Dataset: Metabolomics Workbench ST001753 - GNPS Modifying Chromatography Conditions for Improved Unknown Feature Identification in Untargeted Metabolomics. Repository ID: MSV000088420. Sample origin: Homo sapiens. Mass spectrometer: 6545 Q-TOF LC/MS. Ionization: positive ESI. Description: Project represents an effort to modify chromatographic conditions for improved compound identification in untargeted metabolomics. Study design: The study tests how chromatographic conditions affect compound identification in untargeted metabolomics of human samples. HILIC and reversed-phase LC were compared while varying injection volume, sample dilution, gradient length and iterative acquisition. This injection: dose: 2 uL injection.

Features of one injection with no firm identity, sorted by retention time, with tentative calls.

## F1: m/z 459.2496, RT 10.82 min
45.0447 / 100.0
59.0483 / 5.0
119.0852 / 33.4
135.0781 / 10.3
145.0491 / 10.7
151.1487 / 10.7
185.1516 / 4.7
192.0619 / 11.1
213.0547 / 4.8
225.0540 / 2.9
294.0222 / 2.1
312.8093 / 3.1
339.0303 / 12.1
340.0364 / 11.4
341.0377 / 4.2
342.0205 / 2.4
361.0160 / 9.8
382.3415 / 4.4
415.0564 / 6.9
Fragments with one fitting formula: 151.1487 C11H19+, 119.0852 C9H11+.

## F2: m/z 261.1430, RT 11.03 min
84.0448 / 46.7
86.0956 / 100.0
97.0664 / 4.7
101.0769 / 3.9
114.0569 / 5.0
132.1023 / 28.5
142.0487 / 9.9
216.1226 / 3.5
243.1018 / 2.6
Tentatively gamma-Glutamylleucine, CC(C)CC(NC(=O)CCC(N)C(=O)O)C(=O)O or a related isomer (C11H20N2O5, [M+H]+). Class: Carboxylic acids and derivatives.
Possible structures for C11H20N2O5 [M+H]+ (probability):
  gamma-Glutamylleucine, CC(C)CC(NC(=O)CCC(N)C(=O)O)C(=O)O 0.55
  gamma-Glu-Ile, CCC(C)C(NC(=O)CCC(N)C(=O)O)C(=O)O 0.15
  2-[[(4S)-4-amino-4-carboxybutanoyl]amino]hexanoic acid, CCCCC(NC(=O)CCC(N)C(=O)O)C(=O)O 0.08
  not listed 0.22
Peaks:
  84.0448: C4H6NO+ (C7H15NO4 lost)
  86.0956: C5H12N+ (C6H9NO5 lost)
  132.1023: C6H14NO2+ (C5H7NO3 lost)

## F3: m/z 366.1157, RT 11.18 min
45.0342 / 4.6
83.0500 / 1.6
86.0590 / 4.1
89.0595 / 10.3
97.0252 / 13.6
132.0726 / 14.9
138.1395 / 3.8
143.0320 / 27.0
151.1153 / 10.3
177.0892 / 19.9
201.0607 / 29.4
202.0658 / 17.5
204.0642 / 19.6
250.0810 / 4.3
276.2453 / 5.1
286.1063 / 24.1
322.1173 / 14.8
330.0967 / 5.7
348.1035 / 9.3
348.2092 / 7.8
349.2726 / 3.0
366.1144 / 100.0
Tentative composition C15H21NNaO8+. Another ion of the same compound would help confirm this.

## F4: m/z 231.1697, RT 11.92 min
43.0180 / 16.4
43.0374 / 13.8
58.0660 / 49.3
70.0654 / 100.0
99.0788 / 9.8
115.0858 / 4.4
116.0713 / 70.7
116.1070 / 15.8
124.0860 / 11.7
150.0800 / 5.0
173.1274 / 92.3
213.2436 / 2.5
Tentative composition C11H23N2O3+. This spectrum alone may not be enough to confirm it.
Peaks:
  43.0180: C2H3O+ (C9H20N2O2 lost)
  58.0660: C3H8N+ (C8H15NO3 lost)
  70.0654: C4H8N+ (C7H15NO3 lost)
  115.0858: C5H11N2O+ (C6H12O2 lost)
  116.0713: C5H10NO2+ (C6H13NO lost)
  116.1070: C6H14NO+ (C5H9NO2 lost)

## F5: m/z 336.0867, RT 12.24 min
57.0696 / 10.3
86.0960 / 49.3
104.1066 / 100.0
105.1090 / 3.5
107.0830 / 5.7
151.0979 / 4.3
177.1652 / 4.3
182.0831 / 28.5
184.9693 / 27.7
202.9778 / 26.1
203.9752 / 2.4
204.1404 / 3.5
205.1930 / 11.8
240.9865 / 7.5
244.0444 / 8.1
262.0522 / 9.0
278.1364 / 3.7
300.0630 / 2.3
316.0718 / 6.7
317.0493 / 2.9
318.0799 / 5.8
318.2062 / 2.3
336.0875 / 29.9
Fragments with one fitting formula: 104.1066 C5H14NO+, 86.0960 C5H12N+, 57.0696 C4H9+.

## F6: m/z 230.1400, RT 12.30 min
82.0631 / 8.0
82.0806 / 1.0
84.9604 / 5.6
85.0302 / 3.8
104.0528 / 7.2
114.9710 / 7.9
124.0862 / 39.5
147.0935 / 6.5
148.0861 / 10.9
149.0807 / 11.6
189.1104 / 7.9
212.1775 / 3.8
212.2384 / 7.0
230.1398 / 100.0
Tentative composition C12H16N5+. This spectrum alone may not be enough to confirm it.

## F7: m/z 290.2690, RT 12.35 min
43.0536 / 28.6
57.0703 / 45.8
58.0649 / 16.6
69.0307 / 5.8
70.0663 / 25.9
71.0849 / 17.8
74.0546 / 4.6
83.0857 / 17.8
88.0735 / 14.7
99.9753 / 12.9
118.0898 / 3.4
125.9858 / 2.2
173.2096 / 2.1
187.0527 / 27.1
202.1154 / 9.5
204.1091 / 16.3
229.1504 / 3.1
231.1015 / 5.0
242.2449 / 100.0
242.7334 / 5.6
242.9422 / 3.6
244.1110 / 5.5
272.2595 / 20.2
Losses from the precursor: H2O to 272.2595. Fragments with one fitting formula: 83.0857 C6H11+, 58.0649 C3H8N+, 57.0703 C4H9+, 43.0536 C3H7+.

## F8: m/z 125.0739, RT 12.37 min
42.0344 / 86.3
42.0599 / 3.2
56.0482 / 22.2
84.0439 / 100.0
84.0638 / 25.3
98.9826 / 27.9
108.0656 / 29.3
Not annotated.

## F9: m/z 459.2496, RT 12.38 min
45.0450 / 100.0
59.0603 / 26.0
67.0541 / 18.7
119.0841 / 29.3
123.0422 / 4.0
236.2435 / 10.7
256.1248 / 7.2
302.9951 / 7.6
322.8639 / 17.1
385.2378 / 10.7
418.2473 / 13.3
Fragments with one fitting formula: 67.0541 C5H7+, 59.0603 C2H7N2+. Ranked ion formulas (unconfirmed): C26H31N6O2+ 0.17.

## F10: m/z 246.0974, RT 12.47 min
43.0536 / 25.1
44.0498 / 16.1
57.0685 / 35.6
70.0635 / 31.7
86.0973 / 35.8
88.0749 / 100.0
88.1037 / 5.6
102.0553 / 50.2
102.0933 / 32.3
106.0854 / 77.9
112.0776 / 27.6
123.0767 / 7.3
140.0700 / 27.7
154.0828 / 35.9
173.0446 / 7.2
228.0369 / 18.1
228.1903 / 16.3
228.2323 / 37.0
Tentative composition C10H16NO6+. Another ion of the same compound would help confirm this.
Peaks:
  43.0536: C3H7+
  44.0498: C2H6N+
  86.0973: C5H12N+ (C5H4O6 lost)
  88.0749: C4H10NO+ (C6H6O5 lost)
  102.0553: C4H8NO2+ (C6H8O4 lost)
  106.0854: C4H12NO2+ (C6H4O4 lost)
  140.0700: C7H10NO2+ (C3H6O4 lost)
  173.0446: C7H9O5+ (C3H7NO lost)

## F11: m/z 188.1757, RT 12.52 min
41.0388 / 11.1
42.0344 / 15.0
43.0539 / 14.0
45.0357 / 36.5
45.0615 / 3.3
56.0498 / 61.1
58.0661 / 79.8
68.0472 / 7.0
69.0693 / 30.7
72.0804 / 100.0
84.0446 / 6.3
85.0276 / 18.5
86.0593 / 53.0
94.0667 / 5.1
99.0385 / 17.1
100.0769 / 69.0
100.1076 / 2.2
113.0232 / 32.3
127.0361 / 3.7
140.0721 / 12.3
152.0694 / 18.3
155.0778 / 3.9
C9H22N3O+; most likely C9H21N3O as [M+H]+. No structure assigned.
Possible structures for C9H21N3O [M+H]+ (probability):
  N1-Acetylspermidine, CC(=O)NCCCNCCCCN 0.39
  not listed 0.61
Peaks:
  41.0388: C3H5+ (C6H17N3O lost)
  42.0344: C2H4N+ (C7H18N2O lost)
  43.0539: C3H7+ (C6H15N3O lost)
  56.0498: C3H6N+ (C6H16N2O lost)
  69.0693: C5H9+ (C4H13N3O lost)
  72.0804: C4H10N+ (C5H12N2O lost)
  84.0446: C4H6NO+ (C5H16N2 lost)
  86.0593: C4H8NO+ (C5H14N2 lost)

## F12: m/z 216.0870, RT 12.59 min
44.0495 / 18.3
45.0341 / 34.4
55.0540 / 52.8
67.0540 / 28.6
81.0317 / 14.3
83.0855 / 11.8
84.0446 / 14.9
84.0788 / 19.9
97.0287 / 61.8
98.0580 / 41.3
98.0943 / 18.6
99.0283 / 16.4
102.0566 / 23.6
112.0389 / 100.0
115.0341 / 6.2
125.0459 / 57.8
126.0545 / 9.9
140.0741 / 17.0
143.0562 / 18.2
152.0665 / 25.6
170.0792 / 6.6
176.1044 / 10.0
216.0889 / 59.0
Losses from the precursor: C5H8O4 to 84.0446. Fragments with one fitting formula: 126.0545 C6H8NO2+, 112.0389 C5H6NO2+, 97.0287 C5H5O2+, 84.0446 C4H6NO+, 83.0855 C6H11+, 67.0540 C5H7+, 55.0540 C4H7+, 44.0495 C2H6N+.

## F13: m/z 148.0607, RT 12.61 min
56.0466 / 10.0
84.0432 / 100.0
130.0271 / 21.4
Tentative composition C5H10NO4+.

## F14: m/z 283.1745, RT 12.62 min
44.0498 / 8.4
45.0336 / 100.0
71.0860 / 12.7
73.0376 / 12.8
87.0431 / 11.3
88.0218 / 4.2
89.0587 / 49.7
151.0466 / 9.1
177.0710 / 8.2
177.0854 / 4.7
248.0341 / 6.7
Tentatively Hexaethylene glycol, OCCOCCOCCOCCOCCOCCO (C12H26O7, [M+H]+). This spectrum alone may not be enough to confirm it.
Possible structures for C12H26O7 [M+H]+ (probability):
  Hexaethylene glycol, OCCOCCOCCOCCOCCOCCO 0.57
  not listed 0.43
Peaks:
  45.0336: C2H5O+
  71.0860: C5H11+
  87.0431: C4H7O2+ (C8H20O5 lost)

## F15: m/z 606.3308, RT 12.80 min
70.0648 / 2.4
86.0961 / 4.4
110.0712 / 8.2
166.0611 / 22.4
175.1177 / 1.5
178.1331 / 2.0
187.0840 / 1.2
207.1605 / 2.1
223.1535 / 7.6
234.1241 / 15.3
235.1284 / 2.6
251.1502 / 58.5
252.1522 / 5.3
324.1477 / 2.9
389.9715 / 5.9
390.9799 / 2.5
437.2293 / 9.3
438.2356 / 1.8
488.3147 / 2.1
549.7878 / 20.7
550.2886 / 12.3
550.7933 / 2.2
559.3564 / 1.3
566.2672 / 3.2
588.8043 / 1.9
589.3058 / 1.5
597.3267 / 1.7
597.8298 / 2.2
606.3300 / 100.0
Fragments with one fitting formula: 110.0712 C5H8N3+, 86.0961 C5H12N+.
